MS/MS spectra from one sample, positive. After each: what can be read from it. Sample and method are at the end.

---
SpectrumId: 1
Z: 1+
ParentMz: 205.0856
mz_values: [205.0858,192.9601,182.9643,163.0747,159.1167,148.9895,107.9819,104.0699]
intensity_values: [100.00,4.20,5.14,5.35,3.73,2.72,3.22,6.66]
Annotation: Ion formula probably C12H13O3+. This scan alone may not settle the call. RT 13.6 min.

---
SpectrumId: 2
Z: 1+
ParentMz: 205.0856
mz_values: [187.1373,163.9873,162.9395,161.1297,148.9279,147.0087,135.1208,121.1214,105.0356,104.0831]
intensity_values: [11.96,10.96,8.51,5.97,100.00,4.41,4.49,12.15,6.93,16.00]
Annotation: Ion formula probably C12H13O3+. This scan alone may not settle the call. Much of the strong signal is not assigned to this ion. RT 13.6 min.

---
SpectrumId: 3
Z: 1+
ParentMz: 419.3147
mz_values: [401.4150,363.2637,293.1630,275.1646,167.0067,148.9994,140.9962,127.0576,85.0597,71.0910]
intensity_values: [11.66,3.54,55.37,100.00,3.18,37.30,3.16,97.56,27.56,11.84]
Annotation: Ion formula probably C26H43O4+. Much of the strong signal is not assigned to this ion. RT 13.7 min.

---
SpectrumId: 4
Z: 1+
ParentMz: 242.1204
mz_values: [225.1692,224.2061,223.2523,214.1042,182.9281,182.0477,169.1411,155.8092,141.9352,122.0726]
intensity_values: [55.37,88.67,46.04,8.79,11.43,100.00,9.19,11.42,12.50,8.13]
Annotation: Ion formula probably C12H20NO2S+. This scan alone may not settle the call. Much of the strong signal is not assigned to this ion. RT 13.7 min.

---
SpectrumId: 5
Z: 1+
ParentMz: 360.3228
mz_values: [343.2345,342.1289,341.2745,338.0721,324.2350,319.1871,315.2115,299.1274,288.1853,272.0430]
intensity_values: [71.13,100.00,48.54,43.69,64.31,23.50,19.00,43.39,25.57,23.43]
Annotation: The ion is C22H43NNaO+. This ion alone may not settle the call. RT 13.8 min.

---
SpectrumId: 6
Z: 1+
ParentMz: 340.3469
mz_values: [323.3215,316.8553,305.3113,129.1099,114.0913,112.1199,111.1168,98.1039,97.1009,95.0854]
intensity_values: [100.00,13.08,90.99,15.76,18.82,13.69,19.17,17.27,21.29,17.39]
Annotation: Ion formula probably C22H44NO+. What was isolated is the M+2 isotope of that ion. RT 13.8 min.

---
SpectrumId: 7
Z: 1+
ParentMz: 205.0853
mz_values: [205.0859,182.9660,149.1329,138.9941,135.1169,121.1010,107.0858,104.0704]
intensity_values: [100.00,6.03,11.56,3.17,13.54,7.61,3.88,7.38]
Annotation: The ion is C12H13O3+. This scan alone may not settle the call. RT 13.8 min.

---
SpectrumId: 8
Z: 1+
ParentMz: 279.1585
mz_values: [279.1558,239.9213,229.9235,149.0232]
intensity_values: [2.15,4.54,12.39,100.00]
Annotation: C16H23O4+; most likely C16H22O4 as [M+H]+. No structure assigned. Likely class: Benzene and substituted derivatives. Confidence 0.92. RT 13.9 min.
Fragment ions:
149.0232: C8H5O3+
279.1558: precursor
Structure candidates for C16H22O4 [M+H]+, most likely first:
Dibutyl phthalate, CCCCOC(=O)c1ccccc1C(=O)OCCCC 0.30
Diisobutyl phthalate, CC(C)COC(=O)c1ccccc1C(=O)OCC(C)C 0.08
MEHP, CCCCC(CC)COC(=O)c1ccccc1C(=O)O 0.05
Octyl hydrogen phthalate, CCCCCCCCOC(=O)c1ccccc1C(=O)O 0.05
something else 0.52

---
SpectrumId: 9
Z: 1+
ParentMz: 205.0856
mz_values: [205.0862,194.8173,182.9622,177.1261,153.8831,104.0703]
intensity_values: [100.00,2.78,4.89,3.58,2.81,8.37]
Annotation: Ion formula probably C12H13O3+. RT 14.0 min.

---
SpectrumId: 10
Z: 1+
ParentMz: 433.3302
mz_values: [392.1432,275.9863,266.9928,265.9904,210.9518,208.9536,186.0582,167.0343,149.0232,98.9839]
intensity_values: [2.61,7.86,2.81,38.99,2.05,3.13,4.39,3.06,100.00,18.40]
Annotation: C27H45O4+; most likely C27H44O4 as [M+H]+. No structure assigned. Likely class: Benzene and substituted derivatives. Confidence 0.77. RT 14.0 min.
Fragment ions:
149.0232: C8H5O3+
Structure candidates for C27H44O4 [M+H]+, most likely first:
2-O-decyl 1-O-nonyl benzene-1,2-dicarboxylate, CCCCCCCCCCOC(=O)c1ccccc1C(=O)OCCCCCCCCC 0.10
something else 0.90

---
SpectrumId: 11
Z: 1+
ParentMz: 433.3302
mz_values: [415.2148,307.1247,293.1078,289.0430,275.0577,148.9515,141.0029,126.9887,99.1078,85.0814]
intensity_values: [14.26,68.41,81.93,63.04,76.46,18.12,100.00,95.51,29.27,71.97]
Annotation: Ion formula probably C27H45O4+. Much of the strong signal is not assigned to this ion. RT 14.0 min.

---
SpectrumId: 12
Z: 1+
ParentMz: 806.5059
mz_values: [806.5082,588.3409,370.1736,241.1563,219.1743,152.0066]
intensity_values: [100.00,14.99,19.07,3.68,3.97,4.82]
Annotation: Tentatively CC(C)Cc1cc(Cn2c(=O)n(Cc3cc(CC(C)C)c(O)c(C(C)(C)C)c3)c(=O)n(Cc3cc(CC(C)C)c(O)c(C(C)(C)C)c3)c2=O)cc(C(C)(C)C)c1O or a related isomer (C48H69N3O6, [M+Na]+). Likely class: Benzene and substituted derivatives. Confidence 0.51. RT 14.1 min.
Fragment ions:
152.0066: C3H3N3NaO3+
219.1743: C15H23O+
241.1563: C15H22NaO+
370.1736: C18H25N3NaO4+
806.5082: precursor
Structure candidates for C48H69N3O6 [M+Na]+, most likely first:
Irganox 3114, CC(C)(C)c1cc(Cn2c(=O)n(Cc3cc(C(C)(C)C)c(O)c(C(C)(C)C)c3)c(=O)n(Cc3cc(C(C)(C)C)c(O)c(C(C)(C)C)c3)c2=O)cc(C(C)(C)C)c1O 0.30
CC(C)Cc1cc(Cn2c(=O)n(Cc3cc(CC(C)C)c(O)c(C(C)(C)C)c3)c(=O)n(Cc3cc(CC(C)C)c(O)c(C(C)(C)C)c3)c2=O)cc(C(C)(C)C)c1O 0.03
something else 0.67

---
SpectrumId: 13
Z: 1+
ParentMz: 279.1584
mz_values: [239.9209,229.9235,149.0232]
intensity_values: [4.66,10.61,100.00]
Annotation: C16H23O4+; most likely C16H22O4 as [M+H]+. No structure assigned. Likely class: Benzene and substituted derivatives. This scan alone may not settle the call. Confidence 0.78. RT 14.1 min.
Fragment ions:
149.0232: C8H5O3+
Structure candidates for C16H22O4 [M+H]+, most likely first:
Dibutyl phthalate, CCCCOC(=O)c1ccccc1C(=O)OCCCC 0.25
Diisobutyl phthalate, CC(C)COC(=O)c1ccccc1C(=O)OCC(C)C 0.05
Octyl hydrogen phthalate, CCCCCCCCOC(=O)c1ccccc1C(=O)O 0.04
something else 0.66

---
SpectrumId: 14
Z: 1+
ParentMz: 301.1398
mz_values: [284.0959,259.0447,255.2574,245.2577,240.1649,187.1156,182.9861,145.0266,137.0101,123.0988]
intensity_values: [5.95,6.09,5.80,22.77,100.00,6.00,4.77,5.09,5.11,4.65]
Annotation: The ion is C16H22NaO4+. This ion alone may not settle the call. Much of the strong signal is not assigned to this ion. RT 14.1 min.

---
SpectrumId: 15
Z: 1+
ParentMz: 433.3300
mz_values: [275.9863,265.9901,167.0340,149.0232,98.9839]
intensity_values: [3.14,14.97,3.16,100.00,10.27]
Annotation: C27H45O4+; most likely C27H44O4 as [M+H]+. No structure assigned. Confidence 0.77. RT 14.2 min.
Fragment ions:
149.0232: C8H5O3+
Structure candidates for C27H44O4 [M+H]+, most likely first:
2-O-decyl 1-O-nonyl benzene-1,2-dicarboxylate, CCCCCCCCCCOC(=O)c1ccccc1C(=O)OCCCCCCCCC 0.10
something else 0.90

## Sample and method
Species: Homo sapiens
Mass spectrometer: LTQ Velos ETD
Material: blood plasma
Clinical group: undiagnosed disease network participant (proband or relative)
Method: LC-MS/MS lipidomics positive mode
Project: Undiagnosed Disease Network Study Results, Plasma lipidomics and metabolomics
